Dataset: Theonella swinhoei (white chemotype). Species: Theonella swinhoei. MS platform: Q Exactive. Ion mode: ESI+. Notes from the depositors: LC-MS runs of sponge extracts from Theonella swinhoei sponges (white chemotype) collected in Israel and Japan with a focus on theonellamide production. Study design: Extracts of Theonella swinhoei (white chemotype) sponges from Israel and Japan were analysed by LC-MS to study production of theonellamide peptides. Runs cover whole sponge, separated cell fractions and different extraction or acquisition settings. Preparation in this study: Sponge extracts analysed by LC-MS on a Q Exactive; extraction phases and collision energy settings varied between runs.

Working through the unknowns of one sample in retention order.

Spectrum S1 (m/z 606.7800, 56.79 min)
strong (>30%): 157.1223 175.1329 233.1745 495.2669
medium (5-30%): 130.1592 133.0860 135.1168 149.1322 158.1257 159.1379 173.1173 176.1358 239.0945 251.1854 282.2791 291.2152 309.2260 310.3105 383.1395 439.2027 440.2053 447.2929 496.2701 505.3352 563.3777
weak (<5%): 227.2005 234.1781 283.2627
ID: By mass alone: 135.1168 C10H15+, 130.1592 C8H20N+.

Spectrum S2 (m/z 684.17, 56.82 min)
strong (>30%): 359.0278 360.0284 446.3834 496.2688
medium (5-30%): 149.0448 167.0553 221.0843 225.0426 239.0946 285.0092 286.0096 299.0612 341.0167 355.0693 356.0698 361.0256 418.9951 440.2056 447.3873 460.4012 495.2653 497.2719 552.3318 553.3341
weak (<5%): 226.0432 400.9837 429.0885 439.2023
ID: Likely siloxane background ion. Estimated probability 0.95.

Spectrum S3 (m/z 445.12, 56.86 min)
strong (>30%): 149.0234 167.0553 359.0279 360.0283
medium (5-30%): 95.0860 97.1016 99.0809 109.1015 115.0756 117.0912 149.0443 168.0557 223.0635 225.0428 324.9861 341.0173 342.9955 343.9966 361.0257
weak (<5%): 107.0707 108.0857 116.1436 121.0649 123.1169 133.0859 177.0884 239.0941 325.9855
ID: Likely siloxane background ion. Estimated probability 0.95.
